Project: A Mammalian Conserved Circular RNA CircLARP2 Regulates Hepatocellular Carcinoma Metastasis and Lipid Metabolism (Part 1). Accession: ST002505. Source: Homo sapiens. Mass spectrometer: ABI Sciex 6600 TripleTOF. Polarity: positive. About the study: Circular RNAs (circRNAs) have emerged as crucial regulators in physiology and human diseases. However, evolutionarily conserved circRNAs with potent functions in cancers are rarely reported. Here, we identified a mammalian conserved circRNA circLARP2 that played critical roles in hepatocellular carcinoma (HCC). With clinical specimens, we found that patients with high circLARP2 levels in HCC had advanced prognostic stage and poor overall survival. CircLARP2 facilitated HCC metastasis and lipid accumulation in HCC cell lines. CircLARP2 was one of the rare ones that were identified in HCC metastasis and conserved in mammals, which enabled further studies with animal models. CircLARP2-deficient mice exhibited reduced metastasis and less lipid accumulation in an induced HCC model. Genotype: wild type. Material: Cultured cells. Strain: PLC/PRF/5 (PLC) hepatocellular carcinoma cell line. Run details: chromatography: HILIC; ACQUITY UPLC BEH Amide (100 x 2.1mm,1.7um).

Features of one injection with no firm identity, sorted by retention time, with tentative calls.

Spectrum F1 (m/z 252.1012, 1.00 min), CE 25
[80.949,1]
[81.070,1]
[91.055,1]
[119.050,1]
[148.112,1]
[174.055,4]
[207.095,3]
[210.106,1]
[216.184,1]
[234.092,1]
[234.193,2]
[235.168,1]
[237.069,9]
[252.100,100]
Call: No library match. Formula: undetermined. Losses from the precursor: H2O to 234.092, C6H6 to 174.055. Small ions: 148.112 C10H14N+, 91.055 C7H7+, 81.070 C6H9+.

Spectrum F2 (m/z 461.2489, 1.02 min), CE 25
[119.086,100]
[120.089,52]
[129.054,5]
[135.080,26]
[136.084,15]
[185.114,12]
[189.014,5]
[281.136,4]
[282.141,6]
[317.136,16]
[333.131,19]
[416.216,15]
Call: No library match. Formula: undetermined. Small ions: 135.080 C9H11O+, 119.086 C9H11+. The spectrum may be mixed.

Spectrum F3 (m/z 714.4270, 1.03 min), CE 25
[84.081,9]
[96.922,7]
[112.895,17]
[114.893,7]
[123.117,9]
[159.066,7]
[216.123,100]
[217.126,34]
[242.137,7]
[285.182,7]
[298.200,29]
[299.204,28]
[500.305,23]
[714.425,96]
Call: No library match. Formula: undetermined. Small ions: 159.066 C7H11O4+, 123.117 C9H15+, 84.081 C5H10N+.
